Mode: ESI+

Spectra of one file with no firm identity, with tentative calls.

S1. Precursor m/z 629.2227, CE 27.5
79.019	5	C5H3O+
125.023	4
137.060	35	C8H9O2+
143.034	8	C6H7O4+
151.075	4	C9H11O2+
153.018	100	C7H5O4+
175.075	5	C11H11O2+
177.055	4	C10H9O3+
195.029	5	C9H7O5+
367.154	5	C22H23O5+
519.165	5	C29H27O9+
Identity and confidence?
Ion formula probably C32H37O13+.

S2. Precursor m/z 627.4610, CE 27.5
55.055	34	C4H7+
57.034	16	C3H5O+
67.055	92	C5H7+
69.071	37	C5H9+
79.055	79	C6H7+
81.070	100	C6H9+
83.086	20	C6H11+
91.055	60	C7H7+
93.070	69	C7H9+
95.050	20	C6H7O+
95.086	72	C7H11+
97.065	17	C6H9O+
105.070	56	C8H9+
107.086	44	C8H11+
109.101	27	C8H13+
117.070	19	C9H9+
119.086	42	C9H11+
121.101	28	C9H13+
131.086	35	C10H11+
133.101	33	C10H13+
135.117	14	C10H15+
143.086	16	C11H11+
145.101	40	C11H13+
147.117	25	C11H15+
149.096	17	C10H13O+
157.101	24	C12H13+
159.117	29	C12H15+
171.117	24	C13H15+
173.132	19	C13H17+
185.132	15	C14H17+
275.200	57	C18H27O2+
335.258	47	C21H35O3+
349.236	26	C21H33O4+
555.405	17	C35H55O5+
609.451	71	C39H61O5+
627.461	91	C39H63O6+ (precursor)
What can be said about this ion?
Ion formula probably C39H63O6+.

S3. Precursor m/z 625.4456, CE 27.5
55.055	35	C4H7+
67.055	59	C5H7+
69.071	27	C5H9+
79.055	41	C6H7+
81.070	61	C6H9+
83.086	16	C6H11+
91.055	35	C7H7+
93.070	41	C7H9+
95.086	32	C7H11+
97.065	11	C6H9O+
105.070	35	C8H9+
107.086	31	C8H11+
109.101	18	C8H13+
117.070	20	C9H9+
119.086	27	C9H11+
121.101	15	C9H13+
123.117	11	C9H15+
125.096	11	C8H13O+
129.070	19	C10H9+
131.085	28	C10H11+
133.101	24	C10H13+
143.085	25	C11H11+
145.101	24	C11H13+
155.085	18	C12H11+
157.101	23	C12H13+
159.116	17	C12H15+
169.101	17	C13H13+
171.117	18	C13H15+
173.132	12	C13H17+
183.117	21	C14H15+
185.132	14	C14H17+
195.116	12	C15H15+
197.132	15	C15H17+
513.357	19	C32H49O5+
607.435	46	C39H59O5+
625.446	100	C39H61O6+ (precursor)
Annotation?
Ion formula probably C39H61O6+.

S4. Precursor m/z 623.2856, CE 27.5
67.055	1	C5H7+
389.178	1	C28H23NO+•
391.191	1
401.179	1
403.195	1
405.208	2	C27H25N4+
415.194	1	C30H25NO+•
417.212	1
418.176	1	C24H24N3O4+
419.223	3	C28H27N4+
420.231	1
429.167	1	C25H23N3O4+•
430.180	2	C30H24NO2+
431.182	3
432.191	1	C25H26N3O4+
433.200	5	C27H29O5+
434.209	1
444.196	2	C31H26NO2+
445.200	5
446.211	3	C31H28NO2+
447.219	6	C29H27N4O+
448.226	2
458.209	6
459.216	4
460.225	5
463.214	2	C29H27N4O2+
476.221	1
477.228	3	C30H29N4O2+
518.228	4	C29H32N3O6+
532.246	1	C33H32N4O3+•
533.254	7	C33H33N4O3+
535.269	1	C33H35N4O3+
545.256	2
563.266	6	C34H35N4O4+
605.276	9	C36H37N4O5+
623.286	100	C36H39N4O6+ (precursor)
Annotation?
Ion formula probably C36H39N4O6+.

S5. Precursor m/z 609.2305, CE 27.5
71.050	1	C4H7O+
85.029	1	C4H5O2+
301.070	9	C16H13O6+
363.120	1	C20H20NaO5+
364.128	1
367.115	1	C19H20NaO6+
379.117	1	C22H19O6+
381.130	1	C20H22NaO6+
382.139	2	C20H23NaO6+•
383.145	1	C20H24NaO6+
394.138	2	C21H23NaO6+•
397.126	4	C20H22NaO7+
398.132	1
411.142	1	C21H24NaO7+
412.149	7	C21H25NaO7+•
413.156	1	C21H26NaO7+
561.210	1	C30H34NaO9+
579.221	1	C30H36NaO10+
609.230	100	C31H38NaO11+ (precursor)
What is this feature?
[M+Na]+ of C31H38O11; best candidate, uncertain: COc1cc(C(O)C(CO)Oc2c(OC)cc(C3Oc4c(OC)cc(CCCO)cc4C3CO)cc2OC)ccc1O.
Chance of each structure for C31H38O11 [M+Na]+: COc1cc(C(O)C(CO)Oc2c(OC)cc(C3Oc4c(OC)cc(CCCO)cc4C3CO)cc2OC)ccc1O 54%; COc1cc(CC2COC(c3cc(OC)c(OC(CO)C(O)c4ccc(O)c(OC)c4)c(OC)c3)C2CO)ccc1O 9%; COc1ccc(C(O)C(CO)Oc2c(OC)cc(C3Oc4c(OC)cc(CCCO)cc4C3CO)cc2OC)cc1O 6%; COc1cc(C(O)C(CO)Oc2c(OC)cc(C3OC(CO)c4cc(CCCO)cc(OC)c43)cc2OC)ccc1O 5%; other 26%

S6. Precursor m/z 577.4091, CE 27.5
55.055	40	C4H7+
67.055	89	C5H7+
69.071	30	C5H9+
71.050	15	C4H7O+
79.055	64	C6H7+
81.034	20	C5H5O+
81.070	100	C6H9+
83.086	24	C6H11+
91.055	58	C7H7+
93.070	75	C7H9+
95.050	17	C6H7O+
95.086	60	C7H11+
97.102	15	C7H13+
105.070	53	C8H9+
107.086	46	C8H11+
109.101	30	C8H13+
117.070	19	C9H9+
119.086	50	C9H11+
121.101	34	C9H13+
129.070	15	C10H9+
131.086	36	C10H11+
133.101	27	C10H13+
135.117	16	C10H15+
143.085	20	C11H11+
145.101	34	C11H13+
147.117	27	C11H15+
157.101	17	C12H13+
159.117	20	C12H15+
173.133	15	C13H17+
227.127	17
267.159	22	C15H23O4+
335.258	23	C21H35O3+
435.324	17
453.337	18
527.372	68	C33H51O5+
545.383	60	C33H53O6+
What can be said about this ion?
Likely formula C34H56O7 ([M+H]+, ion C34H57O7+).

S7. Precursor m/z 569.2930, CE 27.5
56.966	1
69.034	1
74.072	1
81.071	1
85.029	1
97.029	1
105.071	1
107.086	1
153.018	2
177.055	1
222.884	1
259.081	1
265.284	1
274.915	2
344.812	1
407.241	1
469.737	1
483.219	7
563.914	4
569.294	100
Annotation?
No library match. No confident formula. Losses from the precursor: C6H10O5 to 407.241. Low-mass fragments fit 107.086 C8H11+, 69.034 C4H5O+.

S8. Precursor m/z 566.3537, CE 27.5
67.055	19	C5H7+
69.071	34	C5H9+
79.055	16	C6H7+
81.071	55	C6H9+
85.029	12	C4H5O2+
91.055	15	C7H7+
93.070	41	C7H9+
95.086	31	C7H11+
105.070	18	C8H9+
107.086	63	C8H11+
109.065	25	C7H9O+
109.101	38	C8H13+
119.086	17	C9H11+
121.101	60	C9H13+
123.081	19	C8H11O+
133.101	24	C10H13+
135.117	22	C10H15+
137.060	14	C8H9O2+
149.096	30	C10H13O+
151.075	20	C9H11O2+
151.112	21	C10H15O+
153.091	12	C9H13O2+
153.127	34	C10H17O+
163.112	17	C11H15O+
167.070	23	C9H11O3+
167.107	48	C10H15O2+
167.143	12	C11H19O+
179.106	27	C11H15O2+
181.122	52	C11H17O2+
185.117	18	C10H17O3+
197.117	14	C11H17O3+
199.133	19	C11H19O3+
258.113	34	C15H16NO3+
315.230	14
333.243	100
351.253	81
What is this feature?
The ion is C27H52NO11+.
